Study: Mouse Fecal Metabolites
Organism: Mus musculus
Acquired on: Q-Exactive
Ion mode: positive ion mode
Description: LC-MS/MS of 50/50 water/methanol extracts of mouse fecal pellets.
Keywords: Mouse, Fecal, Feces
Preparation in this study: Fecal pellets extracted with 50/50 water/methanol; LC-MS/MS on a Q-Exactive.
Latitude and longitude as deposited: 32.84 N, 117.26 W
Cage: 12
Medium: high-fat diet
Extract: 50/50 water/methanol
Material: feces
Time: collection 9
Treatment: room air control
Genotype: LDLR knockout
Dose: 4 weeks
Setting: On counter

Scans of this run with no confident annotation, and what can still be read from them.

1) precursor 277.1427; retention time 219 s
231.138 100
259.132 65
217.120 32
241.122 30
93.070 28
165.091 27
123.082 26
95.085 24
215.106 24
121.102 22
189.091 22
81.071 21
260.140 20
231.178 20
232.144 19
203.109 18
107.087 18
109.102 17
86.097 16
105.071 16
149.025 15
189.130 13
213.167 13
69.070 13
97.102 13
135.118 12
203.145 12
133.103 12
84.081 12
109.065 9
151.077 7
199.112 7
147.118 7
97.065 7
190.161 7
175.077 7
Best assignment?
Neutral losses: H2O to 259.132, 2 H2O to 241.122, CH2O2 to 231.138. By mass alone: 151.077 C9H11O2+, 135.118 C10H15+, 121.102 C9H13+, 109.102 C8H13+, 107.087 C8H11+, 105.071 C8H9+, 97.102 C7H13+, 97.065 C6H9O+, 95.085 C7H11+, 93.070 C7H9+, 86.097 C5H12N+, 84.081 C5H10N+, 81.071 C6H9+, 69.070 C5H9+. Possible markers: 86.097 (leucine or isoleucine immonium). No confident formula. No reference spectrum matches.

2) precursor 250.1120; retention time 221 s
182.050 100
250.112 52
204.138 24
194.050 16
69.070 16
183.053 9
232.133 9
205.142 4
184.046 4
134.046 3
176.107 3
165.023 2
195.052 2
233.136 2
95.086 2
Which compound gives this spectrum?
[M+H]+ of C11H15N5S; best candidate, uncertain: N-(3-methylbut-2-enyl)-2-methylsulfanyl-7H-purin-6-amine, CSc1nc(NCC=C(C)C)c2[nH]cnc2n1. Class: Imidazopyrimidines. (p = 0.69).
Peak formulas, by exact mass: 250.112 precursor; 204.138 C11H16N4+•; 194.050 C7H8N5S+ loss of C4H8; 182.050 C6H8N5S+ loss of C5H8; 69.070 C5H9+ loss of C6H7N5S
Structure candidates for C11H15N5S [M+H]+, most likely first: N-(3-methylbut-2-enyl)-2-methylsulfanyl-7H-purin-6-amine, CSc1nc(NCC=C(C)C)c2[nH]cnc2n1: 0.69; something else: 0.31

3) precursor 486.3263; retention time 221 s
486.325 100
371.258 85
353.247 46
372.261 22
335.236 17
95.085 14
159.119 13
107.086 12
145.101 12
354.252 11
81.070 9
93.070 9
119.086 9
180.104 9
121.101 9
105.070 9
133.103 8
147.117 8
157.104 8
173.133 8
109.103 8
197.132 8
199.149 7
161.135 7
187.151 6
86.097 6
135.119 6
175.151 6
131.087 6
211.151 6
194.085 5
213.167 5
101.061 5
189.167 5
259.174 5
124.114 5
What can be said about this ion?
Tentative composition C29H44NO5+. (p = 0.56).
Peak formulas, by exact mass: 486.325 precursor; 371.258 C24H35O3+ loss of C5H9NO2; 353.247 C24H33O2+ loss of C5H11NO3; 335.236 C24H31O+ loss of C5H13NO4; 199.149 C15H19+; 197.132 C15H17+; 173.133 C13H17+; 147.117 C11H15+; 145.101 C11H13+; 121.101 C9H13+; 119.086 C9H11+; 107.086 C8H11+; 105.070 C8H9+; 101.061 C5H9O2+; 95.085 C7H11+; 93.070 C7H9+; 86.097 C5H12N+; 81.070 C6H9+

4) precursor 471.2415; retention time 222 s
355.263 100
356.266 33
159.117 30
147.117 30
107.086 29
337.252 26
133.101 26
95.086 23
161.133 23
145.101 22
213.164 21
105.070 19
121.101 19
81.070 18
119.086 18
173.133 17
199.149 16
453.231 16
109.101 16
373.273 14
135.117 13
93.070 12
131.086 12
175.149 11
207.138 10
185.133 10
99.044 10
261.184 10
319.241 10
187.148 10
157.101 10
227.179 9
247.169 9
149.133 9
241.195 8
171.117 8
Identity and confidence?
Tentative composition C24H39O7S+. Class: Steroids and steroid derivatives. (p = 0.74).
Peak formulas, by exact mass: 453.231 C24H37O6S+ loss of H2O; 373.273 C24H37O3+ loss of H2O4S; 261.184 C17H25O2+; 247.169 C16H23O2+; 241.195 C18H25+; 227.179 C17H23+; 213.164 C16H21+; 207.138 C13H19O2+; 199.149 C15H19+; 187.148 C14H19+; 185.133 C14H17+; 175.149 C13H19+; 173.133 C13H17+; 171.117 C13H15+; 161.133 C12H17+; 159.117 C12H15+; 157.101 C12H13+; 149.133 C11H17+; 147.117 C11H15+; 145.101 C11H13+; 135.117 C10H15+; 133.101 C10H13+; 131.086 C10H11+; 121.101 C9H13+; 119.086 C9H11+; 109.101 C8H13+; 107.086 C8H11+; 105.070 C8H9+; 99.044 C5H7O2+; 95.086 C7H11+; 93.070 C7H9+; 81.070 C6H9+

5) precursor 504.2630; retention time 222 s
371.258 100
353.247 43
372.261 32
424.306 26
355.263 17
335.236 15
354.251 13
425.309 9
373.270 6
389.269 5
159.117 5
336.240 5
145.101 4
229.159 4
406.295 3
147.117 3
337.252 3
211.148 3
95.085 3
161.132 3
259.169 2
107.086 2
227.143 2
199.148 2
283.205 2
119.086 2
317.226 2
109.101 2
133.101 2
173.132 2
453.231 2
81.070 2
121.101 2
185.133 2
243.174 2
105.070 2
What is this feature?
Tentative composition C24H42NO8S+.

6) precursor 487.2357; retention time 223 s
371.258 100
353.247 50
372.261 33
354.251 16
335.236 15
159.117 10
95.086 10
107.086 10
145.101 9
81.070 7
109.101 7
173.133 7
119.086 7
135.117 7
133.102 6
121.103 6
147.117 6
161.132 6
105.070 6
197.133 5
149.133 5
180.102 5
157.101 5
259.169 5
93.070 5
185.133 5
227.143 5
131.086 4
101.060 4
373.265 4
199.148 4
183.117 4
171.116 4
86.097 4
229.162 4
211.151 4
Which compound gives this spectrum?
Likely formula C24H38O8S ([M+H]+, ion C24H39O8S+). Much of the strong signal is not assigned to this ion.

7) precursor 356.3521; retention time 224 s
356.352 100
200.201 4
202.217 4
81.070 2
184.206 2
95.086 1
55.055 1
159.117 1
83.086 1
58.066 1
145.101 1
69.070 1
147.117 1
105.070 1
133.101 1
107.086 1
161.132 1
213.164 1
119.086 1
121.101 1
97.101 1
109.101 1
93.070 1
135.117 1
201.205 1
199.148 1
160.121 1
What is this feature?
Tentative composition C22H46NO2+. (p = 0.71).
Peak formulas, by exact mass: 356.352 precursor; 202.217 C12H28NO+ loss of C10H18O; 200.201 C12H26NO+ loss of C10H20O; 184.206 C12H26N+ loss of C10H20O2; 161.132 C12H17+ loss of C10H29NO2; 147.117 C11H15+; 135.117 C10H15+; 133.101 C10H13+; 121.101 C9H13+; 119.086 C9H11+; 109.101 C8H13+; 107.086 C8H11+; 105.070 C8H9+; 97.101 C7H13+; 95.086 C7H11+; 93.070 C7H9+; 83.086 C6H11+; 81.070 C6H9+; 69.070 C5H9+; 58.066 C3H8N+; 55.055 C4H7+

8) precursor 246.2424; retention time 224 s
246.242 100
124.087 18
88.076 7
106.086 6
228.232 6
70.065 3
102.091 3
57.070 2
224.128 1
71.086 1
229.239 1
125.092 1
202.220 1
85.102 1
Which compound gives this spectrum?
Ion formula C14H32NO2+; adduct and structure open. Class: Fatty Acyls. (p = 1.00).
Peak formulas, by exact mass: 246.242 precursor; 228.232 C14H30NO+ loss of H2O; 71.086 C5H11+ loss of C9H21NO2; 57.070 C4H9+ loss of C10H23NO2

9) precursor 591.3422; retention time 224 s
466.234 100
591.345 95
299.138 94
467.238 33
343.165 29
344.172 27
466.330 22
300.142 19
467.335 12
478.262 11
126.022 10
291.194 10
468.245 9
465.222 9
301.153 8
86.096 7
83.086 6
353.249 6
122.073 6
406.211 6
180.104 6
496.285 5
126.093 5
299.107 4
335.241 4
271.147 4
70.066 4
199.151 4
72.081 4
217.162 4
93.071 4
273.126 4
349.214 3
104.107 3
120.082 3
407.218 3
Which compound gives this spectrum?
By mass alone: 86.096 C5H12N+, 83.086 C6H11+. No confident formula. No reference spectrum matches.

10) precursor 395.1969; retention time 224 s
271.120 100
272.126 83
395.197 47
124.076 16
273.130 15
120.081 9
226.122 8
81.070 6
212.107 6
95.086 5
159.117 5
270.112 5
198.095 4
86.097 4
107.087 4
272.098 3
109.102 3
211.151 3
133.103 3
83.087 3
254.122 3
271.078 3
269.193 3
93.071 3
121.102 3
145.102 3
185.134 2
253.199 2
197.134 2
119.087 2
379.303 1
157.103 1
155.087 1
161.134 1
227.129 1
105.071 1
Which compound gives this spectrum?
Tentative composition C23H27N2O4+. (p = 0.81).
Peak formulas, by exact mass: 395.197 precursor; 272.126 C16H18NO3+ loss of C7H9NO; 271.120 C16H17NO3+•; 270.112 C16H16NO3+ loss of C7H11NO; 226.122 C15H16NO+ loss of C8H11NO3; 212.107 C14H14NO+ loss of C9H13NO3; 159.117 C12H15+; 124.076 C7H10NO+; 120.081 C8H10N+; 95.086 C7H11+; 81.070 C6H9+

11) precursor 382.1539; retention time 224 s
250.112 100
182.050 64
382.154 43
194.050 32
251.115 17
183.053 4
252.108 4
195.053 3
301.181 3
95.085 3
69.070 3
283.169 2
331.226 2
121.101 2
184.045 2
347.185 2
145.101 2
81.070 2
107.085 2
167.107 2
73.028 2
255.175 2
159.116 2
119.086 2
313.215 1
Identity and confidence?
Likely CSc1nc(NCC=C(C)C)c2ncn(C3OC(CO)C(O)C3O)c2n1 (C16H23N5O4S, [M+H]+). Class: Purine nucleosides. (p = 0.75).
Peak formulas, by exact mass: 382.154 precursor; 250.112 C11H16N5S+ loss of C5H8O4; 194.050 C7H8N5S+ loss of C9H16O4; 182.050 C6H8N5S+
Structure candidates for C16H23N5O4S [M+H]+, most likely first: CSc1nc(NCC=C(C)C)c2ncn(C3OC(CO)C(O)C3O)c2n1: 0.75; something else: 0.25

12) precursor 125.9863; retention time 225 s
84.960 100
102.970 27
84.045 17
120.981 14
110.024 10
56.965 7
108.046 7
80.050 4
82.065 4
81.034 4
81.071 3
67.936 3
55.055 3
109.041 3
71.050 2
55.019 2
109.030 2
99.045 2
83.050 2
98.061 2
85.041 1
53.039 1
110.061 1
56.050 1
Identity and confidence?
Probably not a sample metabolite as such: calcium adduct ion, CaC3H4NO2+. (p = 0.65)

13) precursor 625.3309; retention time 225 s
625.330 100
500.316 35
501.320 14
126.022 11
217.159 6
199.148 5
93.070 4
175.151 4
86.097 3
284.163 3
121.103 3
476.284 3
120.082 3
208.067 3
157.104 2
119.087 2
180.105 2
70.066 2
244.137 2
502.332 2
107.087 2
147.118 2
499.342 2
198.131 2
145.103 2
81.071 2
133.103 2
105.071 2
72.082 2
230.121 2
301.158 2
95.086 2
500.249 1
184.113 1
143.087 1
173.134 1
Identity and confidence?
By mass alone: 107.087 C8H11+, 105.071 C8H9+, 93.070 C7H9+, 86.097 C5H12N+, 81.071 C6H9+, 70.066 C4H8N+. No confident formula. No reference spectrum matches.

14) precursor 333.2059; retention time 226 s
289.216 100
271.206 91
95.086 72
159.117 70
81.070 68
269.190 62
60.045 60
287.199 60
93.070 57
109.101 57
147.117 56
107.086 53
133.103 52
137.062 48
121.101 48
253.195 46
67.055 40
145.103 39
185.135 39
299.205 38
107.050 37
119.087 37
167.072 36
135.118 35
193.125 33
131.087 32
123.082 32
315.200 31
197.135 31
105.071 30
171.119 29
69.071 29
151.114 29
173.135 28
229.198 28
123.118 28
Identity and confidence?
Neutral losses: CO2 to 289.216, CH2O2 to 287.199, CH2O2 + H2O to 269.190. By mass alone: 159.117 C12H15+, 147.117 C11H15+, 121.101 C9H13+, 109.101 C8H13+, 107.086 C8H11+, 107.050 C7H7O+, 105.071 C8H9+, 95.086 C7H11+, 93.070 C7H9+, 81.070 C6H9+, 69.071 C5H9+, 67.055 C5H7+, 60.045 C2H6NO+. No confident formula. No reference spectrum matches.

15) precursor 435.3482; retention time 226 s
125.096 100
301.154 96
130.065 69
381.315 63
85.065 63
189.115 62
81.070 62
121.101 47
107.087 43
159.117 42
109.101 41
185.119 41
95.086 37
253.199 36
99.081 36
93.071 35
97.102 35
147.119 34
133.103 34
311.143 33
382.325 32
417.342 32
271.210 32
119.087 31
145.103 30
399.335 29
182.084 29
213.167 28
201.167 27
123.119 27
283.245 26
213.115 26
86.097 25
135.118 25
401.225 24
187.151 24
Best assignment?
Neutral losses: 3 H2O to 381.315. By mass alone: 159.117 C12H15+, 130.065 C9H8N+, 121.101 C9H13+, 109.101 C8H13+, 107.087 C8H11+, 99.081 C6H11O+, 97.102 C7H13+, 95.086 C7H11+, 93.071 C7H9+, 86.097 C5H12N+, 81.070 C6H9+. Possible markers: 130.065 (indole methylene), 86.097 (leucine or isoleucine immonium). No confident formula. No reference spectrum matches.

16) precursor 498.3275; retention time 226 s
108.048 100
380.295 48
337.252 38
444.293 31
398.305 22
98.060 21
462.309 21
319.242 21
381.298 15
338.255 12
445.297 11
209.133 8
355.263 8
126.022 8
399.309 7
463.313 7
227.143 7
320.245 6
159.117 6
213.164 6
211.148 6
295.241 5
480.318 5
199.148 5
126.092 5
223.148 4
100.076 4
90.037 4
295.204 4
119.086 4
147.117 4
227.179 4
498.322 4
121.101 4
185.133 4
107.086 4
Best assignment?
[M+H]+ of C27H47NO5S; best candidate, uncertain: CC(CCC(=O)NCCS(C)=O)C1CCC2C3C(O)CC4CC(O)CCC4(C)C3CC(O)C12C. Class: Steroids and steroid derivatives. (p = 0.56).
Peak formulas, by exact mass: 498.322 precursor; 480.318 C27H46NO4S+ loss of H2O; 444.293 C27H42NO2S+ loss of 3 H2O; 398.305 C26H40NO2+ loss of CH8O3S; 380.295 C26H38NO+ loss of CH10O4S; 355.263 C24H35O2+ loss of C3H13NO3S; 337.252 C24H33O+ loss of C3H15NO4S; 319.242 C24H31+ loss of C3H17NO5S; 227.143 C16H19O+; 223.148 C17H19+; 213.164 C16H21+; 211.148 C16H19+; 209.133 C16H17+; 199.148 C15H19+; 159.117 C12H15+; 126.092 C7H12NO+; 126.022 C2H8NO3S+; 108.048 C3H10NOS+; 100.076 C5H10NO+; 98.060 C5H8NO+; 90.037 C3H8NS+
Structure candidates for C27H47NO5S [M+H]+, most likely first: CC(CCC(=O)NCCS(C)=O)C1CCC2C3C(O)CC4CC(O)CCC4(C)C3CC(O)C12C: 0.56; something else: 0.44
